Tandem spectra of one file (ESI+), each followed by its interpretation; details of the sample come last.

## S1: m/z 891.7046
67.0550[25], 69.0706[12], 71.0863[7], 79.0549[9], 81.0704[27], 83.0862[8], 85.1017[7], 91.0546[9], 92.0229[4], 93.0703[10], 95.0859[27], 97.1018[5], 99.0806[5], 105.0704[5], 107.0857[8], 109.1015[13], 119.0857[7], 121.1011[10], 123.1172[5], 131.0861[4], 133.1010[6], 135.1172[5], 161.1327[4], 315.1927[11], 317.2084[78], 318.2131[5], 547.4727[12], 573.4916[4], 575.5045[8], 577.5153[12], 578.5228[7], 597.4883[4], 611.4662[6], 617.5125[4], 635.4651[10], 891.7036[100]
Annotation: Ion formula probably C55H96NaO7+. Class: Glycerolipids. Observed at 17.7 min.
Assigned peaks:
67.0550 C5H7+
69.0706 C5H9+
71.0863 C5H11+
79.0549 C6H7+
81.0704 C6H9+
83.0862 C6H11+
85.1017 C6H13+
91.0546 C7H7+
93.0703 C7H9+
95.0859 C7H11+
97.1018 C7H13+
99.0806 C6H11O+
105.0704 C8H9+
107.0857 C8H11+
109.1015 C8H13+
119.0857 C9H11+
121.1011 C9H13+
123.1172 C9H15+
131.0861 C10H11+
133.1010 C10H13+
135.1172 C10H15+
161.1327 C12H17+
611.4662 C37H64NaO5+
617.5125 C37H70NaO5+
635.4651 C39H64NaO5+
891.7036 C55H96NaO7+ (precursor)

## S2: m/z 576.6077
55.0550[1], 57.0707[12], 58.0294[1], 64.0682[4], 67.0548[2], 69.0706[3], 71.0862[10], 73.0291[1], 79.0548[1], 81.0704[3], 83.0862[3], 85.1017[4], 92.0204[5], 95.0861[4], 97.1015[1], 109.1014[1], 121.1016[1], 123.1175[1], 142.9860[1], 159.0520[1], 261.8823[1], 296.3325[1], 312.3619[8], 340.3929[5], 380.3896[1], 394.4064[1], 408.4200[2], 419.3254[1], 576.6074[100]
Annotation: C39H78NO+; most likely C39H77NO as [M+H]+. No structure assigned. Observed at 17.8 min.
Assigned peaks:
55.0550 C4H7+
57.0707 C4H9+
58.0294 C2H4NO+
67.0548 C5H7+
69.0706 C5H9+
71.0862 C5H11+
79.0548 C6H7+
81.0704 C6H9+
83.0862 C6H11+
85.1017 C6H13+
95.0861 C7H11+
97.1015 C7H13+
109.1014 C8H13+
121.1016 C9H13+
123.1175 C9H15+
296.3325 C20H42N+
380.3896 C25H50NO+
394.4064 C26H52NO+
408.4200 C27H54NO+
576.6074 C39H78NO+ (precursor)

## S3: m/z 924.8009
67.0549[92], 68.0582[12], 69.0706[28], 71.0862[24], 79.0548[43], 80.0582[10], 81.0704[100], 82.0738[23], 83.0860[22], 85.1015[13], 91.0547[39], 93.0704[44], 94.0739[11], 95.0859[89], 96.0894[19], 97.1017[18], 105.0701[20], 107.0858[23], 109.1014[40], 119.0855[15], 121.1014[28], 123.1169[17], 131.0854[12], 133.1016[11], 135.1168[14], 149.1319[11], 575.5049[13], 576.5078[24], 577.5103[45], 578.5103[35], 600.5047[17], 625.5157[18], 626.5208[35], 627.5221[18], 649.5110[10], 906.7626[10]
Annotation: Ion formula probably C59H106NO6+. Observed at 18.0 min.
Assigned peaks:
67.0549 C5H7+
69.0706 C5H9+
71.0862 C5H11+
79.0548 C6H7+
81.0704 C6H9+
83.0860 C6H11+
85.1015 C6H13+
91.0547 C7H7+
93.0704 C7H9+
95.0859 C7H11+
97.1017 C7H13+
105.0701 C8H9+
107.0858 C8H11+
109.1014 C8H13+
119.0855 C9H11+
121.1014 C9H13+
123.1169 C9H15+
131.0854 C10H11+
133.1016 C10H13+
135.1168 C10H15+
575.5049 C37H67O4+
627.5221 C40H69NO4+•

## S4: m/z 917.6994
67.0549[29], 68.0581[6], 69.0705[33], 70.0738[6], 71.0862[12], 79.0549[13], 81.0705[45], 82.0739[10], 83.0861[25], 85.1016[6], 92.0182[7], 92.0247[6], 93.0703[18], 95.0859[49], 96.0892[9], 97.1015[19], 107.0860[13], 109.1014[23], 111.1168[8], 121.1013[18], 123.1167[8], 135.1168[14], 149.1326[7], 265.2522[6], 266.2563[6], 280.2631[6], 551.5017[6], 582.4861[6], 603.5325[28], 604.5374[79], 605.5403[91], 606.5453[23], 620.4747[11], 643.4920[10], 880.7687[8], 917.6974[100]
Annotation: Composition C57H98KO6+; not identified further. This ion alone may not settle the call. Observed at 18.0 min.
Assigned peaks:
67.0549 C5H7+
69.0705 C5H9+
71.0862 C5H11+
79.0549 C6H7+
81.0705 C6H9+
83.0861 C6H11+
85.1016 C6H13+
93.0703 C7H9+
95.0859 C7H11+
97.1015 C7H13+
107.0860 C8H11+
109.1014 C8H13+
111.1168 C8H15+
121.1013 C9H13+
123.1167 C9H15+
135.1168 C10H15+
149.1326 C11H17+
604.5374 C41H73K+•
917.6974 C57H98KO6+ (precursor)

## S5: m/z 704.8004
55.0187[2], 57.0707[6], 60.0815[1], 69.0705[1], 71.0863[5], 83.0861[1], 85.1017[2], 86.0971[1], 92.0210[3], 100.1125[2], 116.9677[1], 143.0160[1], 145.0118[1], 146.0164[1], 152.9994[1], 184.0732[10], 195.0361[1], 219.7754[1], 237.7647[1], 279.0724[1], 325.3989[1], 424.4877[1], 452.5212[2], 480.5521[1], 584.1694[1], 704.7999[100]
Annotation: Low-mass fragments fit 100.1125 C6H14N+, 86.0971 C5H12N+, 85.1017 C6H13+, 83.0861 C6H11+, 71.0863 C5H11+, 69.0705 C5H9+. No formula scored well. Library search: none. Observed at 18.1 min.

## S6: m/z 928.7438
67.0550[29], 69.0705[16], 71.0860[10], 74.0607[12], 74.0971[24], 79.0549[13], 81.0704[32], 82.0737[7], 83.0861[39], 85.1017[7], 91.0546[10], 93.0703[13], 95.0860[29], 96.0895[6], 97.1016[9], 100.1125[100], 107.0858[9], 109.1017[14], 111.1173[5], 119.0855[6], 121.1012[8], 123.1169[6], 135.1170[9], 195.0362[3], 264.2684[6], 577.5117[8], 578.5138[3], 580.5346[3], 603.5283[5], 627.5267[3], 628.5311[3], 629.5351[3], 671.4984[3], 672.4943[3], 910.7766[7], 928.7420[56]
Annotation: Ion formula probably C59H100NaO6+. The selected precursor is its M+1 isotope peak. Observed at 18.4 min.

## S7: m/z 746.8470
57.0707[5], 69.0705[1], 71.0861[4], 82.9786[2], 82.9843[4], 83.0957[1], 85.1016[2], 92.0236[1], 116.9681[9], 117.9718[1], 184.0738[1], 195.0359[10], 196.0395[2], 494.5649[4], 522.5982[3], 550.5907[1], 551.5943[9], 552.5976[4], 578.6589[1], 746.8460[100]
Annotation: C52H108N+; most likely C52H107N as [M+H]+. No structure assigned. Observed at 18.6 min.

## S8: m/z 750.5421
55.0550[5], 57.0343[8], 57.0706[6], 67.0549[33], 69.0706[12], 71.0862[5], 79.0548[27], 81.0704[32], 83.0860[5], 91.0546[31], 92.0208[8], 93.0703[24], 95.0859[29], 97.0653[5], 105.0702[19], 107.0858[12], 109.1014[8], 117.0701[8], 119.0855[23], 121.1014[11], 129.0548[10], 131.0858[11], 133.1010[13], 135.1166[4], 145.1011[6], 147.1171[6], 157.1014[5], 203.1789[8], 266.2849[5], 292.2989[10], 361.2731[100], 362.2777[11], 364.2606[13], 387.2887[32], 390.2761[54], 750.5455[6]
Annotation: Composition C43H77NO7P+; not identified further. Class: Glycerophospholipids. Observed at 18.8 min.
Assigned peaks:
55.0550 C4H7+
57.0343 C3H5O+
57.0706 C4H9+
67.0549 C5H7+
69.0706 C5H9+
71.0862 C5H11+
79.0548 C6H7+
81.0704 C6H9+
83.0860 C6H11+
91.0546 C7H7+
93.0703 C7H9+
95.0859 C7H11+
97.0653 C6H9O+
105.0702 C8H9+
107.0858 C8H11+
109.1014 C8H13+
117.0701 C9H9+
119.0855 C9H11+
121.1014 C9H13+
129.0548 C6H9O3+
131.0858 C10H11+
133.1010 C10H13+
135.1166 C10H15+
145.1011 C11H13+
147.1171 C11H15+
157.1014 C12H13+
266.2849 C18H36N+
750.5455 C43H77NO7P+ (precursor)

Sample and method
Organism or sample type: Homo sapiens
Mass spectrometer: Q-Exactive MS
Study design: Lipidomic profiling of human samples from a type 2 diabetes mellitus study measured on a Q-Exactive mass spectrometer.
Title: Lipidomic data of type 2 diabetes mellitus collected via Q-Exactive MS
